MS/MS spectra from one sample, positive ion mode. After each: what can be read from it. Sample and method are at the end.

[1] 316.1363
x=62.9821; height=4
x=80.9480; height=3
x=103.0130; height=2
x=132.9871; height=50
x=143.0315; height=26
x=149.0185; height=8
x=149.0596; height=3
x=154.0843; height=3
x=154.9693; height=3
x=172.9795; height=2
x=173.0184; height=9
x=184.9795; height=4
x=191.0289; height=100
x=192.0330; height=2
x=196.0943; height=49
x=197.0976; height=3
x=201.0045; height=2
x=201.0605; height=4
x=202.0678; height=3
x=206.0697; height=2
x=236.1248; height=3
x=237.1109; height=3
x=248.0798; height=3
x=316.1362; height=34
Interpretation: Ion formula C12H23NNaO7+; adduct and structure open. This scan alone may not settle the call. Much of the strong signal is not assigned to this ion. Observed at 0.4 min.

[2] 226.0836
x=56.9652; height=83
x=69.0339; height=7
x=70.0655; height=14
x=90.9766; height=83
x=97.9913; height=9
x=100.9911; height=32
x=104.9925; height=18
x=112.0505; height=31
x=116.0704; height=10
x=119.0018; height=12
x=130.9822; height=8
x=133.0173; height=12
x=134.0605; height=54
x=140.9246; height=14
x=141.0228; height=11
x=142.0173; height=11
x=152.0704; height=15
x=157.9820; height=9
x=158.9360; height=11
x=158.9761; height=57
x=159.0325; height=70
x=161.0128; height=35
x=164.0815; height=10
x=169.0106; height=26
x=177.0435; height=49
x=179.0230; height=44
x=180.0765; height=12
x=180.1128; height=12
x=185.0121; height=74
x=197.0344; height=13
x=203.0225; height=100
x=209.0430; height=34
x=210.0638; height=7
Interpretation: Low-mass fragments fit 152.0704 C8H10NO2+, 116.0704 C5H10NO2+, 112.0505 C4H6N3O+, 70.0655 C4H8N+, 69.0339 C4H5O+. No confident formula. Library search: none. Observed at 0.4 min.

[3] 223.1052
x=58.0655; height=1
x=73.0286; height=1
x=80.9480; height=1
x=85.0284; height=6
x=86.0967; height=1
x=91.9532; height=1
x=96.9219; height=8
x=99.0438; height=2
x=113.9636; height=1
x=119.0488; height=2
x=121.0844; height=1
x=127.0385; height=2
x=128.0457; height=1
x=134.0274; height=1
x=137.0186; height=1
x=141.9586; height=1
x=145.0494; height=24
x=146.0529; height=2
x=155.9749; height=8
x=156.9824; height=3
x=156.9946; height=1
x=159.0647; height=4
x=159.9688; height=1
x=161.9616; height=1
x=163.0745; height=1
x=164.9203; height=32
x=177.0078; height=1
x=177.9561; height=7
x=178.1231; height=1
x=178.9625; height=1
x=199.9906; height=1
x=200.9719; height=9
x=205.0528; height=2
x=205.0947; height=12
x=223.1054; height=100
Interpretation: Ion formula C9H16N2NaO3+; adduct and structure open. This ion alone may not settle the call. Observed at 0.4 min.

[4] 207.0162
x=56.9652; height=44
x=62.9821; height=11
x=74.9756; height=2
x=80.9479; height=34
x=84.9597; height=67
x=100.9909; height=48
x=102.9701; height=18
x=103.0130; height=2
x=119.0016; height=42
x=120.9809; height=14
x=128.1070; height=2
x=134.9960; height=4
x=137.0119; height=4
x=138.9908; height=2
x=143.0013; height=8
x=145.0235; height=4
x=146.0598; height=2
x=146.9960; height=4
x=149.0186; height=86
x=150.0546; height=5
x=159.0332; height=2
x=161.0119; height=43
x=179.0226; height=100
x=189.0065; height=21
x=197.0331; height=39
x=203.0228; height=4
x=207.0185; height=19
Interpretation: Reads as calcium adduct ion (CaC5H11O6+). (p = 0.76). Observed at 0.4 min.

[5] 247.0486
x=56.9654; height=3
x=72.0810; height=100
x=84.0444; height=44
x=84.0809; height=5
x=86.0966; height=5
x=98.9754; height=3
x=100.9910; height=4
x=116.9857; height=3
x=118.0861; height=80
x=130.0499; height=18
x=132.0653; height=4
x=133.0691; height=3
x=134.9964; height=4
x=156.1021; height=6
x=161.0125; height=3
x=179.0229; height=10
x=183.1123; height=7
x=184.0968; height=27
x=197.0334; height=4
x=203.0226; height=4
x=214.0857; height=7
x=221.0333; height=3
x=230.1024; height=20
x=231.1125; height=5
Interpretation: Low-mass fragments fit 130.0499 C5H8NO3+, 84.0444 C4H6NO+, 72.0810 C4H10N+. Possible markers: 84.0444 (glutamate or glutamine fragment). No confident formula. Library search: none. Observed at 0.4 min.

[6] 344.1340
x=62.9821; height=9
x=79.0811; height=7
x=80.9480; height=11
x=87.9770; height=8
x=100.9284; height=7
x=119.0491; height=13; assignment=C8H7O+
x=123.0442; height=13; assignment=C7H7O2+
x=136.0754; height=46; assignment=C8H10NO+
x=147.0436; height=8; assignment=C9H7O2+
x=149.0184; height=100
x=164.9204; height=40
x=165.0545; height=96; assignment=C9H9O3+
x=178.0857; height=16; assignment=C10H12NO2+
x=182.0809; height=88; assignment=C9H12NO3+
x=191.0292; height=37
x=198.9955; height=11
x=207.0001; height=8
x=224.0916; height=11; assignment=C11H14NO4+
x=257.0350; height=84
x=270.0674; height=58
x=280.1171; height=13; assignment=C14H18NO5+ (CH2O2 + H2O lost)
x=287.0626; height=11; assignment=C11H13NO8+•
x=308.1119; height=30; assignment=C15H18NO6+ (2 H2O lost)
x=326.1230; height=13; assignment=C15H20NO7+ (H2O lost)
Interpretation: C15H22NO8+; most likely C15H21NO8 as [M+H]+. No structure assigned. (p = 0.92). Observed at 0.4 min.
Ranked candidates for C15H21NO8 [M+H]+: O=C(O)C(Cc1ccc(O)cc1)NC1OC(CO)C(O)C(O)C1O: 29%; O=CC(NC(Cc1ccc(O)cc1)C(=O)O)C(O)C(O)C(O)CO (in silico): 5%; N-(1-deoxy-fructopyranos-1-yl)-tyrosine betaine, O=C(O)C(Cc1ccc(O)cc1)NCC1(O)OCC(O)C(O)C1O: 5%; O=C(O)C(Cc1ccc(O)cc1)NC1(CO)OC(CO)C(O)C1O: 3%; something else: 58%

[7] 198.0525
x=58.0655; height=5; assignment=C3H8N+
x=80.9480; height=18
x=82.9450; height=5
x=85.0284; height=10; assignment=C4H5O2+
x=86.0601; height=2
x=87.0439; height=11; assignment=C4H7O2+
x=87.8944; height=2
x=95.0256; height=10; assignment=C4H8K+
x=95.0603; height=11
x=124.0762; height=3
x=125.0022; height=9
x=127.0388; height=5; assignment=C6H7O3+ (CH6KN lost)
x=130.9817; height=21
x=131.0700; height=11; assignment=C6H11O3+ (CH2KN lost)
x=135.0916; height=3
x=140.0698; height=2
x=140.1441; height=8
x=146.9950; height=2
x=151.0388; height=2
x=152.0816; height=16
x=156.1021; height=4
x=156.9972; height=9
x=171.0120; height=5
x=174.9685; height=10
x=174.9842; height=6
x=175.0275; height=9
x=176.0160; height=2
x=181.0260; height=100; assignment=C7H10KO3+ (NH3 lost)
x=192.9792; height=3
Interpretation: Ion formula probably C7H13KNO3+. This ion alone may not settle the call. (p = 0.74). Observed at 0.4 min.

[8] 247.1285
x=55.0547; height=3
x=72.0810; height=100; assignment=C4H10N+ valine immonium
x=73.0844; height=2
x=84.0444; height=40; assignment=C4H6NO+
x=84.0807; height=3
x=86.0965; height=2
x=118.0862; height=85; assignment=C5H12NO2+
x=130.0498; height=18; assignment=C5H8NO3+
x=132.0654; height=2
x=133.0690; height=2
x=156.1019; height=7; assignment=C8H14NO2+ (C2H5NO3 lost)
x=183.1124; height=2
x=184.0968; height=30; assignment=C9H14NO3+ (CH5NO2 lost)
x=230.1023; height=17; assignment=C10H16NO5+ (NH3 lost)
x=247.1288; height=20; assignment=C10H19N2O5+ (precursor)
Interpretation: Likely gamma-glutamylvaline, CC(C)C(NC(=O)CCC(N)C(=O)O)C(=O)O (C10H18N2O5, [M+H]+). Class: Carboxylic acids and derivatives. (p = 0.71). Observed at 0.4 min.
Ranked candidates for C10H18N2O5 [M+H]+: gamma-glutamylvaline, CC(C)C(NC(=O)CCC(N)C(=O)O)C(=O)O: 71%; 2-amino-5-[[(1S)-1-carboxybutyl]amino]-5-oxopentanoic acid, CCCC(NC(=O)CCC(N)C(=O)O)C(=O)O: 4%; something else: 25%

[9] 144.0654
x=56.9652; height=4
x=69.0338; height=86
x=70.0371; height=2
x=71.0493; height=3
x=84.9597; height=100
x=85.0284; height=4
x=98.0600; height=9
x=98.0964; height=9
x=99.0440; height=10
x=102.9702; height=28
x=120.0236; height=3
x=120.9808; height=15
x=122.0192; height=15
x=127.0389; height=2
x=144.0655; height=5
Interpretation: Ion formula C6H10NO3+; adduct and structure open. Much of the strong signal is not assigned to this ion. Observed at 0.5 min.

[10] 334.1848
x=56.9652; height=3
x=60.0813; height=24; assignment=C3H10N+
x=81.0702; height=4; assignment=C6H9+
x=84.0147; height=3
x=85.0285; height=72; assignment=C4H5O2+
x=86.0963; height=4; assignment=C5H12N+
x=94.8748; height=3
x=109.0647; height=14; assignment=C7H9O+
x=113.0600; height=4; assignment=C6H9O2+
x=127.0757; height=4; assignment=C7H11O2+
x=137.0595; height=64; assignment=C8H9O2+
x=140.0683; height=7
x=150.0628; height=4
x=155.0701; height=14; assignment=C8H11O3+
x=173.0811; height=24; assignment=C8H13O4+
x=178.0537; height=4
x=188.9319; height=3
x=190.0453; height=6
x=202.0696; height=31
x=205.0020; height=4
x=210.0461; height=3
x=211.0966; height=15
x=215.0910; height=7; assignment=C10H15O5+
x=222.0446; height=22
x=228.0891; height=5
x=240.0530; height=7
x=253.0963; height=5
x=257.0912; height=45
x=271.1086; height=3
x=275.2283; height=3
x=299.1010; height=12
x=317.1129; height=19
x=334.1855; height=100; assignment=C15H28NO7+ (precursor)
Interpretation: A weak lead: CAR 8:1;O3, C15H27NO7, [M+H]+. (p = 0.79). Observed at 0.5 min.

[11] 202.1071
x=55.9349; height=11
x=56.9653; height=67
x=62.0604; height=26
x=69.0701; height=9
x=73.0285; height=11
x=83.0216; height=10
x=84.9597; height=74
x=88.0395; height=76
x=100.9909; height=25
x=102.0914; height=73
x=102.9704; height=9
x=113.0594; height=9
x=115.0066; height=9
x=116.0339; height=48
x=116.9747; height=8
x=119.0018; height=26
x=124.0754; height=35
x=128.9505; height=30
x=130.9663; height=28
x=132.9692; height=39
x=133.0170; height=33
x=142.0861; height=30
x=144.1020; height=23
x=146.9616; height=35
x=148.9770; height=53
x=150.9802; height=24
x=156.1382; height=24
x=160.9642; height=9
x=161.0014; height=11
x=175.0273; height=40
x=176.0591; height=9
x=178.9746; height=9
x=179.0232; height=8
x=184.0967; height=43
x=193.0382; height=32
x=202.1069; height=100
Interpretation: Ion formula probably C9H16NO4+. Observed at 0.6 min.

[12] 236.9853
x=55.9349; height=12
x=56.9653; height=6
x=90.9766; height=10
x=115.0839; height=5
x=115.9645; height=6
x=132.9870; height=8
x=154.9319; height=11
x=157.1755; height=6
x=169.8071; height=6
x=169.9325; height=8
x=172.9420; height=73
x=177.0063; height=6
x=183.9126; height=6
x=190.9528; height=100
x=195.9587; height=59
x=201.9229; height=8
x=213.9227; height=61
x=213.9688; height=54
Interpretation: Reads as inorganic or metal-containing ion. (p = 0.80). Observed at 0.6 min.

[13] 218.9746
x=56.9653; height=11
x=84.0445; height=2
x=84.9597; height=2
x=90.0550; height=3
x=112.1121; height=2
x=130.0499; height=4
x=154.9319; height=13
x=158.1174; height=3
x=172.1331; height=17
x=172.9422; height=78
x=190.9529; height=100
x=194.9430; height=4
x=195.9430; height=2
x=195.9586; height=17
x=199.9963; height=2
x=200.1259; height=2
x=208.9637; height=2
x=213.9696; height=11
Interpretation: Reads as inorganic or metal-containing ion. (p = 0.80). Observed at 0.7 min.

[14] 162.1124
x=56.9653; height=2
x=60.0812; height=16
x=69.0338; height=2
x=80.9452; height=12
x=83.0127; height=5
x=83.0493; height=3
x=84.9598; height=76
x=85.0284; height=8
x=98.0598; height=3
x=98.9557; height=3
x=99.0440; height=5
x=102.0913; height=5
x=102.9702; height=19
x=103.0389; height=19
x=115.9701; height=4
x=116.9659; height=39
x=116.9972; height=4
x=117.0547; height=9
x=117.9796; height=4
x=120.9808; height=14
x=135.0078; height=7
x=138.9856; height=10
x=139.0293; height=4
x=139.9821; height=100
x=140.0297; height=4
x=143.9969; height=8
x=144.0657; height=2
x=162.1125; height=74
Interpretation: Ion formula C7H16NO3+; adduct and structure open. Much of the strong signal is not assigned to this ion. Observed at 0.8 min.

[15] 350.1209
x=66.9970; height=6
x=74.9026; height=7
x=74.9198; height=5
x=90.9766; height=29
x=104.0238; height=5
x=143.0317; height=42; assignment=C4H8NaO4+
x=227.2018; height=10
x=230.0788; height=100; assignment=C11H13NNaO3+
x=231.0822; height=8
x=350.1220; height=13; assignment=C15H21NNaO7+ (precursor)
Interpretation: Ion formula probably C15H21NNaO7+. This scan alone may not settle the call. (p = 0.81). Observed at 0.8 min.
Ranked candidates for C15H21NO7 [M+Na]+: CC(=O)Oc1ccccc1CNC(C=O)C(O)C(O)C(O)CO: 9%; O=CC(NCC(=O)OCc1ccccc1)C(O)C(O)C(O)CO: 5%; something else: 86%

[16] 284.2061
x=59.9352; height=3
x=81.0697; height=5; assignment=C6H9+
x=83.0857; height=4; assignment=C6H11+
x=89.0597; height=75; assignment=C4H9O2+
x=133.0858; height=56; assignment=C6H13O3+
x=164.9201; height=7
x=177.1129; height=4
x=239.1489; height=100; assignment=C10H23O6+ (C2H7N lost)
x=241.1230; height=4
x=256.2081; height=4
x=261.0533; height=9
Interpretation: Tentatively 3,6,9,12,15-Pentaoxaheptadecan-1-ol, CCOCCOCCOCCOCCOCCO (C12H26O6, [M+NH4]+). (p = 0.53). Observed at 0.8 min.
Ranked candidates for C12H26O6 [M+NH4]+: 3,6,9,12,15-Pentaoxaheptadecan-1-ol, CCOCCOCCOCCOCCOCCO: 53%; something else: 47%
